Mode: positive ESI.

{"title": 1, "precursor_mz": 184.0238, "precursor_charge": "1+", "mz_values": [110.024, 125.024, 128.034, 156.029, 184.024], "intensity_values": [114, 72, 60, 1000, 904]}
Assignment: C7H6NO5+; most likely C7H5NO5 as [M+H]+. No structure assigned. RT 34 s.
Peak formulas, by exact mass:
110.024 C5H4NO2+ (C2H2O3 lost)
125.024 C6H5O3+ (CHNO2 lost)
128.034 C5H6NO3+ (C2O2 lost)
156.029 C6H6NO4+ (CO lost)
184.024 C7H6NO5+ (precursor)
Ranked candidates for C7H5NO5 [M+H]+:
0.12 Chelidamic acid, O=C(O)c1cc(=O)cc(C(=O)O)[nH]1
0.04 6-formyloxy-4-oxo-1H-pyridine-2-carboxylic acid, O=COc1cc(=O)cc(C(=O)O)[nH]1
0.04 Enaminomycin A, NC1=C(C(=O)O)C(=O)C2OC2C1=O
0.80 other

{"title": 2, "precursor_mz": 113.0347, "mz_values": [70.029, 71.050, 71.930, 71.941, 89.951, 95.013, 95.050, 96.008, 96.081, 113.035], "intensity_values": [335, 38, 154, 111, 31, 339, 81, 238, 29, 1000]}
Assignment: The ion is C4H5N2O2+. RT 45 s.

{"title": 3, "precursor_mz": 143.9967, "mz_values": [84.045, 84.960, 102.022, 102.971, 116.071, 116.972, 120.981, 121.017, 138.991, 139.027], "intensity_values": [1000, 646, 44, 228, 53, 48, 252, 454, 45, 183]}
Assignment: Probably not a sample metabolite as such: calcium adduct ion, CaC4H5N2Na+. This scan alone may not settle the call. RT 49 s.

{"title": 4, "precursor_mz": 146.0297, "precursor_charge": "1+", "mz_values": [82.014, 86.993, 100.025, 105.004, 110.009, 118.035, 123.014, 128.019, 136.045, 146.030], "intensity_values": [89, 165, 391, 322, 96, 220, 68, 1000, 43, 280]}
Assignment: Probably not a sample metabolite as such: magnesium adduct ion, MgC3H8NO4+. RT 50 s.

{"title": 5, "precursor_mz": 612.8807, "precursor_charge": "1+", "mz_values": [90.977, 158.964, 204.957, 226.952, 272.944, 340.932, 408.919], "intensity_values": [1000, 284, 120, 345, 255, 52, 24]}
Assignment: Reads as inorganic or metal-containing ion. RT 56 s.

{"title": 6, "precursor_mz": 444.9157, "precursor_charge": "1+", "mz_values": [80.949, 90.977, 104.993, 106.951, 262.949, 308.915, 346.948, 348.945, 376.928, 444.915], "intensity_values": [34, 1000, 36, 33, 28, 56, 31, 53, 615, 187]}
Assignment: Reads as inorganic or metal-containing ion. RT 57 s.

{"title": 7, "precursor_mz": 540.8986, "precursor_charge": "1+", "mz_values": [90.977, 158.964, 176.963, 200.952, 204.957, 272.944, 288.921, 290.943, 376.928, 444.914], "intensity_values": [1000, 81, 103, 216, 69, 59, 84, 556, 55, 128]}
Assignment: Reads as inorganic or metal-containing ion. RT 58 s.

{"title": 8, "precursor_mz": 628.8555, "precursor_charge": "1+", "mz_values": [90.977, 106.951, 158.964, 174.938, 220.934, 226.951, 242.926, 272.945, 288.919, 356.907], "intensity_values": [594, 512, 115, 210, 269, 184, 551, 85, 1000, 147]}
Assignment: Reads as inorganic or metal-containing ion. RT 59 s.

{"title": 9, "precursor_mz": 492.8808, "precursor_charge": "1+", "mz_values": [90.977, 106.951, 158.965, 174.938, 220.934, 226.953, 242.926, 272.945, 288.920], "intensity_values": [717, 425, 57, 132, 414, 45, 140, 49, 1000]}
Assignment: Reads as inorganic or metal-containing ion. RT 60 s.

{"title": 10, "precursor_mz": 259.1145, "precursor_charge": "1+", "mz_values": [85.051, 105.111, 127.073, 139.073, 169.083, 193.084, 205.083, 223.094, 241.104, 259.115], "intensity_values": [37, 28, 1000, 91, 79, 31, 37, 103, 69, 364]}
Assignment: Mass differences fit 2 H2O to 223.094, C5H8O4 to 127.073. RT 66 s.

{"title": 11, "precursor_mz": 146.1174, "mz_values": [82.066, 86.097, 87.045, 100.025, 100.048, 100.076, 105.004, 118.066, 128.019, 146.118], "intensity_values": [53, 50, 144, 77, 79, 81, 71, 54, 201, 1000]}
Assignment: Best ion formula, uncertain: C7H16NO2+. RT 67 s.

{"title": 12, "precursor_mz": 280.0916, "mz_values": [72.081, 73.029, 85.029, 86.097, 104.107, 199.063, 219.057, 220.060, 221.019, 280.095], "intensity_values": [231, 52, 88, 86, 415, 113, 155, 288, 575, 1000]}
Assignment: Mass differences fit C3H9N to 221.019. Fragments with one fitting formula: 86.097 C5H12N+, 85.029 C4H5O2+, 73.029 C3H5O2+, 72.081 C4H10N+. RT 69 s.

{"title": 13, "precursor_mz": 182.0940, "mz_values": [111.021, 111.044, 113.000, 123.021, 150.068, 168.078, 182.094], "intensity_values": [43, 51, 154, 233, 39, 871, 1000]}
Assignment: Mass differences fit C3H9N to 123.021. Formula candidates: C6H17NO3P+ 0.65. Assuming C6H17NO3P+: main product ions: 168.078 C5H15NO3P+, 123.021 C3H8O3P+, 111.021 C2H8O3P+. RT 72 s.

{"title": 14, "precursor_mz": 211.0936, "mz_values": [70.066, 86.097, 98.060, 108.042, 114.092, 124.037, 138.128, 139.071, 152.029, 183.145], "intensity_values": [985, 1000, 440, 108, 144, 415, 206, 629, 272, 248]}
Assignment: Not annotated. RT 72 s.

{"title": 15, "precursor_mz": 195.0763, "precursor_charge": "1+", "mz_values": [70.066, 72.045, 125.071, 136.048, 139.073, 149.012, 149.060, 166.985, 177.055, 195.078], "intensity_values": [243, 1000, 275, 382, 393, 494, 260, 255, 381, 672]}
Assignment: The ion is C9H11N2O3+. RT 73 s.

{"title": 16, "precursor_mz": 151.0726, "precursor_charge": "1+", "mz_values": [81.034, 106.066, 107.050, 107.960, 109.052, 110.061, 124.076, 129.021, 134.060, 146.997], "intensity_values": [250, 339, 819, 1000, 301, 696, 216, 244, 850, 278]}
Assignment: Fragments with one fitting formula: 107.050 C7H7O+, 106.066 C7H8N+. RT 73 s.

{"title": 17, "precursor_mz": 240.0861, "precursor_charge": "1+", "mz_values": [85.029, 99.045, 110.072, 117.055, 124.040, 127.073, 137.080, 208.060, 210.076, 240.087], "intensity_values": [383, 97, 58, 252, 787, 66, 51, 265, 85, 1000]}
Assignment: Best ion formula, uncertain: C11H14NO5+. This scan alone may not settle the call. RT 75 s.
Peak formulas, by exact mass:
85.029 C4H5O2+
99.045 C5H7O2+
117.055 C5H9O3+
124.040 C6H6NO2+
208.060 C10H10NO4+ (CH4O lost)
210.076 C10H12NO4+ (CH2O lost)
240.087 C11H14NO5+ (precursor)

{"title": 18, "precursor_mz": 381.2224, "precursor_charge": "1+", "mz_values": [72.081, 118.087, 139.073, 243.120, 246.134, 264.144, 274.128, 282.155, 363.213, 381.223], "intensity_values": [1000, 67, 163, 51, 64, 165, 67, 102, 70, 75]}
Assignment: Fragments with one fitting formula: 118.087 C5H12NO2+, 72.081 C4H10N+. Formula candidates: C16H33N2O8+ 0.25. RT 76 s.

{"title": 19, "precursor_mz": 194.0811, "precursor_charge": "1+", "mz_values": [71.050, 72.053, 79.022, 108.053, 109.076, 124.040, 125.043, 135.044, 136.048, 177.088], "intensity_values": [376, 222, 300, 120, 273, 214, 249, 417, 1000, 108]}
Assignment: C10H12NO3+; most likely C10H11NO3 as [M+H]+. No structure assigned. Some main peaks are unassigned, so the spectrum may be mixed. RT 76 s.

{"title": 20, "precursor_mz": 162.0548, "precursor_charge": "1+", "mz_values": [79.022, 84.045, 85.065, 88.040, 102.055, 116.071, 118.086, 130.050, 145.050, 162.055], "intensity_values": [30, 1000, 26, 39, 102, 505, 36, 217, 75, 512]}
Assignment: The ion is C9H8NO2+. RT 77 s.

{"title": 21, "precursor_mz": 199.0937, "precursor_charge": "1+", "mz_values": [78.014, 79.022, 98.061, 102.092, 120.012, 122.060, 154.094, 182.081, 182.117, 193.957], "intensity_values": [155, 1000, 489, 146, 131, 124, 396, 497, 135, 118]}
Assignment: Fragments with one fitting formula: 122.060 C7H8NO+. RT 78 s.

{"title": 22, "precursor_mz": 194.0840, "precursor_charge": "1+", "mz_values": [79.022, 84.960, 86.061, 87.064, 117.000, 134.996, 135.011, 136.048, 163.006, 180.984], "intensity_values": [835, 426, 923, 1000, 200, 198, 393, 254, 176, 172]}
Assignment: Mass differences fit C3H9N to 135.011. Fragments with one fitting formula: 86.061 C4H8NO+. RT 80 s.

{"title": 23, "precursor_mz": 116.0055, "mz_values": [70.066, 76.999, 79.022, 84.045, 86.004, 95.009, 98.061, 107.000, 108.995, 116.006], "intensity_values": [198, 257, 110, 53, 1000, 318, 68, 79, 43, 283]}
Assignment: No annotation. RT 83 s.

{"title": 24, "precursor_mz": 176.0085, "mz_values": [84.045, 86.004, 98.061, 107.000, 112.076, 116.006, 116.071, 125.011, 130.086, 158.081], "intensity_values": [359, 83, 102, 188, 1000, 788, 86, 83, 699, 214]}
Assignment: No confident match or formula. RT 83 s.

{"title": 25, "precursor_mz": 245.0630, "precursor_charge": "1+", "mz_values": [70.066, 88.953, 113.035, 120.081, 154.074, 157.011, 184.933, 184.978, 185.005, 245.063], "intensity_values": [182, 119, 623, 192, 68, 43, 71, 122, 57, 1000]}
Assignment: Fragments with one fitting formula: 113.035 C4H5N2O2+. RT 84 s.

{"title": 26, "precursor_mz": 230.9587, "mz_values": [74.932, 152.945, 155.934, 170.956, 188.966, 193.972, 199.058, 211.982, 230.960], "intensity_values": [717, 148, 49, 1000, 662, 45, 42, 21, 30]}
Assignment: Reads as inorganic or metal-containing ion. RT 87 s.

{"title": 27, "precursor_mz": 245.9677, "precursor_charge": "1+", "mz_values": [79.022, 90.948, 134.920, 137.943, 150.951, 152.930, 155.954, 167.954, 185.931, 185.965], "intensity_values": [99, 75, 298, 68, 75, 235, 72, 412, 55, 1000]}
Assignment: Reads as inorganic or metal-containing ion. RT 87 s.

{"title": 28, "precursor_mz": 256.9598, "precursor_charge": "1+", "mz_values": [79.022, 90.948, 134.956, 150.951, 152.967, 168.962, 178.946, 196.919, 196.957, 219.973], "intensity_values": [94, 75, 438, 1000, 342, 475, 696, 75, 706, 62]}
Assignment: Reads as inorganic or metal-containing ion. RT 87 s.

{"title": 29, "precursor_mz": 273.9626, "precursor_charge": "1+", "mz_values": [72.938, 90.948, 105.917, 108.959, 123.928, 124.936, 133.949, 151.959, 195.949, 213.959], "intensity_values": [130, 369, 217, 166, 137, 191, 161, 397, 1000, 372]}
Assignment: Reads as inorganic or metal-containing ion. RT 88 s.

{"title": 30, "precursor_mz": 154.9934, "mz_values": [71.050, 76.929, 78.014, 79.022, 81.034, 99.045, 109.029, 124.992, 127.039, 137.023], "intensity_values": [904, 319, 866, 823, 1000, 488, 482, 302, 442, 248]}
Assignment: No confident match or formula. RT 91 s.

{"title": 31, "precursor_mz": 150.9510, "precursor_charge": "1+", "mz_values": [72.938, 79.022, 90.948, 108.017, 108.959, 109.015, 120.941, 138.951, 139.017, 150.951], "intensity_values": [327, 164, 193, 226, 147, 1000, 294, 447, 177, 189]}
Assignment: Probably not a sample metabolite as such: iron adduct ion, FeC2H7O2S+. RT 91 s.

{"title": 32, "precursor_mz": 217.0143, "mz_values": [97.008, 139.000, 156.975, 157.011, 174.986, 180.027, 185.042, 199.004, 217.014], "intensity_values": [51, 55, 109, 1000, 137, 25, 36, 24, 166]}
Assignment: Best ion formula, uncertain: C6H10NaO5S+. This spectrum alone may not be enough to confirm it. RT 91 s.
Peak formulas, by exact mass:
97.008 C3H6NaS+
139.000 C4H4NaO4+ (C2H6OS lost)
157.011 C4H6NaO5+ (C2H4S lost)
217.014 C6H10NaO5S+ (precursor)

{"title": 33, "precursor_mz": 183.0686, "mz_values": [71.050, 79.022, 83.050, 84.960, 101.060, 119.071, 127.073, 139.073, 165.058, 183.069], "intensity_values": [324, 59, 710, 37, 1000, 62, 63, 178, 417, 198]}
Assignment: Best ion formula, uncertain: C6H15O4S+. This spectrum alone may not be enough to confirm it. RT 92 s.
Peak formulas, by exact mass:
71.050 C4H7O+
79.022 C2H7OS+
83.050 C5H7O+
101.060 C5H9O2+ (CH6O2S lost)
119.071 C5H11O3+ (CH4OS lost)
165.058 C6H13O3S+ (H2O lost)
183.069 C6H15O4S+ (precursor)

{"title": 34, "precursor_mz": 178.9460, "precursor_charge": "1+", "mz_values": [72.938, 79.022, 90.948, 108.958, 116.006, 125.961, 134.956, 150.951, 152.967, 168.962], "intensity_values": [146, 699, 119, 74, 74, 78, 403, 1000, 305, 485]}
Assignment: Reads as inorganic or metal-containing ion. RT 92 s.

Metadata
Species named by the depositors: Streptomyces
Acquired on: Q Exactive
Genotype: wild type
Extract: methanol
Title: Comparative genomics metabolomics analysis of Streptomyces species
Tags: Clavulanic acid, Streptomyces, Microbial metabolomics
